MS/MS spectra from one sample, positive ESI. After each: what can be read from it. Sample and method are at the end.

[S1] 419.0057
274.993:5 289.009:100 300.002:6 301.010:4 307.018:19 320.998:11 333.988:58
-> Reads as iron adduct ion (FeC17H15O9+). (p = 0.53). Observed at 4.1 min.

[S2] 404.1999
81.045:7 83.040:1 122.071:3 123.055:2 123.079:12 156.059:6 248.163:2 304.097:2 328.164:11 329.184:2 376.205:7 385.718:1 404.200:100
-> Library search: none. Ranked ion formulas (unconfirmed): C21H30N3O3S+, score 0.71. Top candidate: [M+H]+ of C21H29N3O3S. Under C21H30N3O3S+: main product ions: 376.205 C20H30N3O2S+, 329.184 C19H25N2O3+, 328.164 C18H22N3O3+, 156.059 C6H10N3S+, 123.055 C6H7N2O+, 122.071 C6H8N3+, 81.045 C4H5N2+. Mass differences fit CO to 376.205. Observed at 4.1 min.

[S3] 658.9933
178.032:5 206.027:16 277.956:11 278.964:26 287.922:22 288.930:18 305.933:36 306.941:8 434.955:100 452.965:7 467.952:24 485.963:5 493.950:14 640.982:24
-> Likely inorganic or metal-containing ion. (p = 0.80). Observed at 4.2 min.

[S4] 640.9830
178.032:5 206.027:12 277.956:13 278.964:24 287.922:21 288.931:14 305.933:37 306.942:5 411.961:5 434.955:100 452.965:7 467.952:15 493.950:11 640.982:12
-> Likely inorganic or metal-containing ion. (p = 0.80). Observed at 4.2 min.

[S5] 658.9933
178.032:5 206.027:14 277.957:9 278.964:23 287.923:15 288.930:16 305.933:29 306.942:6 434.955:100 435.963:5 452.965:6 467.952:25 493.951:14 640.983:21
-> Likely inorganic or metal-containing ion. (p = 0.80). Observed at 4.2 min.

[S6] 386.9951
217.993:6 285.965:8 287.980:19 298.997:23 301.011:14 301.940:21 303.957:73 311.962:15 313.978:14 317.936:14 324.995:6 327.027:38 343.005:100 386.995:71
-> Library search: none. Ranked ion formulas (unconfirmed): C13H11N2O8S2+, score 0.80. Top candidate: [M+H]+ of C13H10N2O8S2. Under C13H11N2O8S2+: fragments: 343.005 C12H11N2O6S2+, 327.027 C12H11N2O7S+, 324.995 C12H9N2O5S2+, 313.978 C11H8NO6S2+, 311.962 C11H6NO6S2+, 303.957 C9H6NO7S2+, 301.011 C10H9N2O7S+, 298.997 C10H7N2O7S+, 287.980 C9H6NO8S+, 217.993 C6H4NO8+. Mass differences fit CO2 to 343.005, C2H5NO2 to 311.962. Observed at 4.3 min.

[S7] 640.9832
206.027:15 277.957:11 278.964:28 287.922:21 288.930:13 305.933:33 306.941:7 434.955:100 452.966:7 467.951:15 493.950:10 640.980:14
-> Likely inorganic or metal-containing ion. (p = 0.80). Observed at 4.3 min.

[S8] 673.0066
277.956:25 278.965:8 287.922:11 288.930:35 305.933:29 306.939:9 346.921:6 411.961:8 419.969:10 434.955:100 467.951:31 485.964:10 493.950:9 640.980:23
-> Likely inorganic or metal-containing ion. (p = 0.80). Observed at 4.3 min.

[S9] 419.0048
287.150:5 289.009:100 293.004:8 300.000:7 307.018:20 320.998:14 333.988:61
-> Reads as iron adduct ion (FeC17H15O9+). (p = 0.53). Observed at 4.3 min.

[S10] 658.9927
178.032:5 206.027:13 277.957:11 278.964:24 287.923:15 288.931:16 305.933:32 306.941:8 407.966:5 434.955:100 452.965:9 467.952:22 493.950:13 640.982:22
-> Likely inorganic or metal-containing ion. (p = 0.80). Observed at 4.3 min.

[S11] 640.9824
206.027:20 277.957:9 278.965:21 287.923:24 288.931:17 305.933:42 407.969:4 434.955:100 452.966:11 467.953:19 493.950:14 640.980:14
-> Likely inorganic or metal-containing ion. (p = 0.80). Observed at 4.4 min.

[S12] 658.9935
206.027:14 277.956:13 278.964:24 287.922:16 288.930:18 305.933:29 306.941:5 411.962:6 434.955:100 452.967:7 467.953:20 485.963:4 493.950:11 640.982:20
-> Likely inorganic or metal-containing ion. (p = 0.80). Observed at 4.4 min.

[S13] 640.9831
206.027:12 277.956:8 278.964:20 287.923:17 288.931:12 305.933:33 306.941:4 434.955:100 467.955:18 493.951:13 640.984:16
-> Likely inorganic or metal-containing ion. (p = 0.80). Observed at 4.5 min.

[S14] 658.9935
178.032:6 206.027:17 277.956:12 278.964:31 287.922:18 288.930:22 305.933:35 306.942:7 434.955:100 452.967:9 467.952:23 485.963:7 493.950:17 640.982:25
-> Likely inorganic or metal-containing ion. (p = 0.80). Observed at 4.5 min.

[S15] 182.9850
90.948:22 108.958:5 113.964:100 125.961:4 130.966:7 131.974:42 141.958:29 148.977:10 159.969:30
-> Likely inorganic or metal-containing ion. (p = 0.80). Observed at 4.6 min.

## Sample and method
Sample origin: Pseudomonas
Instrument: Q Exactive
Fraction: 18
Data set: Fractions Pseudomonas
Keywords: Bioactivity guided fractionation
